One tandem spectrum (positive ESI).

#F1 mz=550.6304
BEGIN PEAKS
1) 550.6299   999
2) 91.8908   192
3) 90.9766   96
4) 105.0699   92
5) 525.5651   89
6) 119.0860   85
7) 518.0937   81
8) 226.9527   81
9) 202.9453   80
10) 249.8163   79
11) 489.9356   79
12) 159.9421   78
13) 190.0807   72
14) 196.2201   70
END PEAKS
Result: Reads as inorganic or metal-containing ion. Observed at 7.5 min.

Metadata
MS platform: Q Exactive
Run type: pooled QC
Title: Nicotine Feeding Response Metabolomics
